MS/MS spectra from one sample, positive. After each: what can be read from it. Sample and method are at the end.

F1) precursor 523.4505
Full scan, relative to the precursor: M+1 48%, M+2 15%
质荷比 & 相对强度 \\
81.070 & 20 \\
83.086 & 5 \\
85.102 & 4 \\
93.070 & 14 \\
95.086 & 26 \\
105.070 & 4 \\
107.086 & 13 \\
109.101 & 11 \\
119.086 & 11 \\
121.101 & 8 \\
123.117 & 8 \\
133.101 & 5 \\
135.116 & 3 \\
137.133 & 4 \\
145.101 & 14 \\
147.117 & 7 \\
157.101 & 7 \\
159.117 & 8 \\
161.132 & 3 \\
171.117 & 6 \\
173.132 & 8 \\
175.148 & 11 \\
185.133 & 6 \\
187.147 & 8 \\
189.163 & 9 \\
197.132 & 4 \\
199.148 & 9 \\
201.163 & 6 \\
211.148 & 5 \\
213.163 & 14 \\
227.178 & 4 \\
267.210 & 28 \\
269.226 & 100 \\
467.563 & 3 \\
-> Fragments with one fitting formula: 171.117 C13H15+, 159.117 C12H15+, 157.101 C12H13+, 147.117 C11H15+, 145.101 C11H13+, 133.101 C10H13+, 123.117 C9H15+, 121.101 C9H13+, 119.086 C9H11+, 109.101 C8H13+, 107.086 C8H11+, 95.086 C7H11+, 93.070 C7H9+, 83.086 C6H11+, 81.070 C6H9+. Elutes at 12.5 min. Energy setting: 25.

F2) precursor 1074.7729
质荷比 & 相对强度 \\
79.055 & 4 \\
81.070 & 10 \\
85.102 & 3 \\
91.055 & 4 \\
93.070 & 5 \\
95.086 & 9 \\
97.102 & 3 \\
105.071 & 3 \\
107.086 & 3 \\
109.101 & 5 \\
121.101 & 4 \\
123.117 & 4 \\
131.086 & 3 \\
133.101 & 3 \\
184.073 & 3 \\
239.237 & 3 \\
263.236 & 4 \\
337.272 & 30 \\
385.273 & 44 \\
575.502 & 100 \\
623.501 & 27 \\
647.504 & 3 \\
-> Fragments with one fitting formula: 95.086 C7H11+, 93.070 C7H9+, 81.070 C6H9+. Elutes at 12.5 min. Energy setting: 25.

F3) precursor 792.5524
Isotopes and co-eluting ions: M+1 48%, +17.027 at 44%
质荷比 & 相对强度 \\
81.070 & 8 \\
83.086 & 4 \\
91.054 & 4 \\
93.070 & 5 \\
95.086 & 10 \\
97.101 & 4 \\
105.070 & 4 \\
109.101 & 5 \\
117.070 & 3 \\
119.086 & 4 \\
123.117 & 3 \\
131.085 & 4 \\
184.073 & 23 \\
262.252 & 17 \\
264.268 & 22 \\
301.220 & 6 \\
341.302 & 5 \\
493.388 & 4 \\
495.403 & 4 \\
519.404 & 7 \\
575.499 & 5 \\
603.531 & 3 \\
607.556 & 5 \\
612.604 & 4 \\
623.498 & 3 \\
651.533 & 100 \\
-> Composition C45H79NO8P+; not identified further. Elutes at 12.6 min. Energy setting: 25.

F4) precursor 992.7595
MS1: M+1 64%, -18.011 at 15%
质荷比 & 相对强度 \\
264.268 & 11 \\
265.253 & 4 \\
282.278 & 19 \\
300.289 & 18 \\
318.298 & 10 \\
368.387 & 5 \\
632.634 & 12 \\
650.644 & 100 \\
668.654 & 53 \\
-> Likely formula C54H105NO14 ([M+H]+, ion C54H106NO14+). Class: Sphingolipids. Elutes at 12.5 min. Energy setting: 25.
Peak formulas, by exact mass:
668.654 C42H86NO4+
650.644 C42H84NO3+
632.634 C42H82NO2+
264.268 C18H34N+

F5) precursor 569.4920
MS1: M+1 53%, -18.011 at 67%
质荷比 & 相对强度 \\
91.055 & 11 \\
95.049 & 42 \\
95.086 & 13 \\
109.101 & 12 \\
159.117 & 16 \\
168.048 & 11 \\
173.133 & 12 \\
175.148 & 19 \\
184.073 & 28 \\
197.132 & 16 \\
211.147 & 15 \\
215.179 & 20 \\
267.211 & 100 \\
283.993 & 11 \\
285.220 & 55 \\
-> Fragments with one fitting formula: 173.133 C13H17+, 159.117 C12H15+, 109.101 C8H13+, 95.086 C7H11+, 95.049 C6H7O+, 91.055 C7H7+. Elutes at 12.6 min. Energy setting: 25.

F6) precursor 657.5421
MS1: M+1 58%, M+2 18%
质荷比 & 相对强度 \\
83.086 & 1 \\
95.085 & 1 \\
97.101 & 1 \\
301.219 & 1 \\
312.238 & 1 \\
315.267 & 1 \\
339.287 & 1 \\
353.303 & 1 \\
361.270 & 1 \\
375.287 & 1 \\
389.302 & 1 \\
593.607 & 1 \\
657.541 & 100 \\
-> Likely formula C40H74O5 ([M+Na]+, ion C40H74NaO5+). Elutes at 12.6 min. Energy setting: 25.
Peak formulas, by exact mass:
657.541 C40H74NaO5+ (precursor)
389.302 C23H42NaO3+
375.287 C22H40NaO3+
353.303 C20H42NaO3+
339.287 C19H40NaO3+
315.267 C20H36NaO+
97.101 C7H13+
95.085 C7H11+
83.086 C6H11+

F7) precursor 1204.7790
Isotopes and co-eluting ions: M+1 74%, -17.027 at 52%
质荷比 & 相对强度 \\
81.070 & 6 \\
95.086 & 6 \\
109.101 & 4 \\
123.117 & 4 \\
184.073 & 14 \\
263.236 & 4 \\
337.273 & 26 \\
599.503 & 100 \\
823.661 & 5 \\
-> Fragments with one fitting formula: 95.086 C7H11+, 81.070 C6H9+. Elutes at 12.6 min. Energy setting: 25.

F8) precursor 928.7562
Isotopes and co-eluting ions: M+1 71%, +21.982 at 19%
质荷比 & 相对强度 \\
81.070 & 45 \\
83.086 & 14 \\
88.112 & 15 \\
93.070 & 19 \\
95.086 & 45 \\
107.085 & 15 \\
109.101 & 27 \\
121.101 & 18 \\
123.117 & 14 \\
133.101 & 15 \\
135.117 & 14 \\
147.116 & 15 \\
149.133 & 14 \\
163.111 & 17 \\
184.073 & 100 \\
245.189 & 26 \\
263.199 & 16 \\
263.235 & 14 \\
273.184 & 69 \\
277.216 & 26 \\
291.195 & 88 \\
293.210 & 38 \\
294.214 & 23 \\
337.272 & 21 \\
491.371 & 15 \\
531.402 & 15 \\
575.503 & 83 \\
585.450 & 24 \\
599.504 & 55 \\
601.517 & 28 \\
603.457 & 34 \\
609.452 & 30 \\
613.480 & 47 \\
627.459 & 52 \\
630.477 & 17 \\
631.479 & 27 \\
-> Fragments with one fitting formula: 149.133 C11H17+, 135.117 C10H15+, 133.101 C10H13+, 123.117 C9H15+, 121.101 C9H13+, 109.101 C8H13+, 107.085 C8H11+, 95.086 C7H11+, 93.070 C7H9+, 88.112 C5H14N+, 83.086 C6H11+, 81.070 C6H9+. Elutes at 12.4 min. Energy setting: 25.

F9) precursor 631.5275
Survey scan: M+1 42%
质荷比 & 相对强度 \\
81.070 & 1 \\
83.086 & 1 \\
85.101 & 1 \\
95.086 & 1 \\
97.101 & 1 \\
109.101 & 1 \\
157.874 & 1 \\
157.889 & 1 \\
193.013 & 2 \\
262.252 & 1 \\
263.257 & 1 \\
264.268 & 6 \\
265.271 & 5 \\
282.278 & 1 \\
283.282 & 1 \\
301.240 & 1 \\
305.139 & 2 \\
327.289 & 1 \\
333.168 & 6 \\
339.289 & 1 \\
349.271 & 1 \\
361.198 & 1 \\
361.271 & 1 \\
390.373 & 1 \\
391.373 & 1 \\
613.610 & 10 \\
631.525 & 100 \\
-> Tentative composition C38H72NaO5+. Another ion of the same compound would help confirm this. Elutes at 12.6 min. Energy setting: 25.

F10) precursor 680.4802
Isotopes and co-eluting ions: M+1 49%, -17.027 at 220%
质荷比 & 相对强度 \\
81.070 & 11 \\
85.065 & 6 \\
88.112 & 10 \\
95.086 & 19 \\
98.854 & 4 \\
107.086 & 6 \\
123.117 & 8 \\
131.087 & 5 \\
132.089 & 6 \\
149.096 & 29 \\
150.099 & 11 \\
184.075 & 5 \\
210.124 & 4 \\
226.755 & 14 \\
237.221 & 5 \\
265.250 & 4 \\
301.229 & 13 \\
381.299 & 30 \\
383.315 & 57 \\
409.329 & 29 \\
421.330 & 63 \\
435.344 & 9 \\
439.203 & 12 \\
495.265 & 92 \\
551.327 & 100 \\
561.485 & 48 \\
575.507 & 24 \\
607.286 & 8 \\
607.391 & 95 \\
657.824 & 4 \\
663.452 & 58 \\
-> Tentative composition C42H67NO4P+. Elutes at 12.6 min. Energy setting: 25.
Peak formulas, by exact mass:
607.391 C38H56O4P+ (loss of C4H11N)
551.327 C34H48O4P+
495.265 C30H40O4P+
439.203 C26H32O4P+
149.096 C10H13O+
131.087 C10H11+
123.117 C9H15+
107.086 C8H11+
95.086 C7H11+
85.065 C5H9O+
81.070 C6H9+

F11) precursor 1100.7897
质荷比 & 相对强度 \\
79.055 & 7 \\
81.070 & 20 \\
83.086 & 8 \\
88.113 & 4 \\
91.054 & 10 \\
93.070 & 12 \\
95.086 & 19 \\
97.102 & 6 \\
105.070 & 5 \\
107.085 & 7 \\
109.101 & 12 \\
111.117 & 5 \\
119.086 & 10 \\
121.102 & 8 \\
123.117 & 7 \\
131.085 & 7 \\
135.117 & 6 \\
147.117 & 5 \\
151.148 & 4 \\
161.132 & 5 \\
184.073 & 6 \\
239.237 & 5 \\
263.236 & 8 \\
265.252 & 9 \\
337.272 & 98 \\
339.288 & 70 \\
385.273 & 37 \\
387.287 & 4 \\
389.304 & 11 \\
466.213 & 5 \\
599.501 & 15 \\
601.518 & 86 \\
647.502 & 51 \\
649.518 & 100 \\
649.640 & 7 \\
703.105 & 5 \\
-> Fragments with one fitting formula: 135.117 C10H15+, 131.085 C10H11+, 123.117 C9H15+, 121.102 C9H13+, 119.086 C9H11+, 109.101 C8H13+, 107.085 C8H11+, 105.070 C8H9+, 97.102 C7H13+, 95.086 C7H11+, 93.070 C7H9+, 91.054 C7H7+, 83.086 C6H11+, 81.070 C6H9+, 79.055 C6H7+. Elutes at 12.5 min. Energy setting: 25.

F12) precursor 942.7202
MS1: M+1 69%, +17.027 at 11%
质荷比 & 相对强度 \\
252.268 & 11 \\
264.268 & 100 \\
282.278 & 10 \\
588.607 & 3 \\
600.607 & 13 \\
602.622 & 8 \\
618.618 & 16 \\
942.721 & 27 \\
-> Likely the lipid Hex2Cer 41:1;O2 (C53H101NO13, [M+H-H2O]+). Elutes at 12.5 min. Energy setting: 25.
Peak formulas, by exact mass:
942.721 C53H100NO12+ (precursor)
618.618 C41H80NO2+
602.622 C41H80NO+
600.607 C41H78NO+
282.278 C18H36NO+
264.268 C18H34N+

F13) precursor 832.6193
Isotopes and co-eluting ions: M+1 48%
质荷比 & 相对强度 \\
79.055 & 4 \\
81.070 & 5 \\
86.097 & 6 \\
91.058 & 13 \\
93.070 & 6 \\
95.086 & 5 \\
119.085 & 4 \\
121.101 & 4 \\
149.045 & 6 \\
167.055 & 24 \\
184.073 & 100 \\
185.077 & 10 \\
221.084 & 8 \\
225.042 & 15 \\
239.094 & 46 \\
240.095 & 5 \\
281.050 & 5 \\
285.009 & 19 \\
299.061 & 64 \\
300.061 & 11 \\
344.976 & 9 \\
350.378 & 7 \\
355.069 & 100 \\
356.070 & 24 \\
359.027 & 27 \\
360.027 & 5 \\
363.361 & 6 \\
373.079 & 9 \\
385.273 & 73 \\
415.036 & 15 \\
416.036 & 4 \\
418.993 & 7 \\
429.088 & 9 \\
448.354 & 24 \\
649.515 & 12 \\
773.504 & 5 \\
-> Composition C49H87NO7P+; not identified further. Elutes at 12.5 min. Energy setting: 25.

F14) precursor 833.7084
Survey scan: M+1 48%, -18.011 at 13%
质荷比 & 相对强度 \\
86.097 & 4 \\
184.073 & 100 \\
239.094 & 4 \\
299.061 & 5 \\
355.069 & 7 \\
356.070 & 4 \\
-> Likely the lipid SM 42:0;O3 (C47H97N2O7P, [M+H]+). A better scan would help confirm this. Elutes at 12.6 min. Energy setting: 25.
Peak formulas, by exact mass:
184.073 C5H15NO4P+
86.097 C5H12N+

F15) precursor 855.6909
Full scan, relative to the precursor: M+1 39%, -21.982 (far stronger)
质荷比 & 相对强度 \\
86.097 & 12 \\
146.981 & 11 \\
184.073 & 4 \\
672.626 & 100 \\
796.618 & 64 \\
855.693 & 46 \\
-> Likely the lipid SM 42:0;O3 (C47H97N2O7P, [M+Na]+). Another ion of the same compound would help confirm this. Elutes at 12.5 min. Energy setting: 25.
Peak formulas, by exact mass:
855.693 C47H97N2NaO7P+ (precursor)
796.618 C44H88NNaO7P+ (loss of C3H9N)
672.626 C42H83NNaO3+
86.097 C5H12N+

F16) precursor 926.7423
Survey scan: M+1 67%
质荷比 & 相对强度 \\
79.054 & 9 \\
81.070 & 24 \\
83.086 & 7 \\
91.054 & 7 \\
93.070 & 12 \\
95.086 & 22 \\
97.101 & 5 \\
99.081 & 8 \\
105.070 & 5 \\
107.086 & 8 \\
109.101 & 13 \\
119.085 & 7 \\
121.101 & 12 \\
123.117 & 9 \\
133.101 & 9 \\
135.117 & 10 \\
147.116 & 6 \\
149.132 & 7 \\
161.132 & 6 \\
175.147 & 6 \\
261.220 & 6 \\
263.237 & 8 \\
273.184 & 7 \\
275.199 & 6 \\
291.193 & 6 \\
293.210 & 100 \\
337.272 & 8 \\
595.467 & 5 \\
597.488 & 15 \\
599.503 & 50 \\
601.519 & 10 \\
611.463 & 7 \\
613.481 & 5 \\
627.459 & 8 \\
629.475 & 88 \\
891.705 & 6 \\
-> Tentative composition C57H100NO8+. Elutes at 12.5 min. Energy setting: 25.

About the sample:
Organism or sample type: Mus musculus
Mass spectrometer: Thermo Q Exactive Plus Orbitrap
Sample: method: positive mode, reversed phase C18; treatment: 24 h fasting then N-acetylcysteine; material: liver; genotype: wild type; time: 3 h NAC; chromatography: Reversed phase; ACQUITY UPLC CSH C18 (100 x 2.1mm,1.7um)
Study: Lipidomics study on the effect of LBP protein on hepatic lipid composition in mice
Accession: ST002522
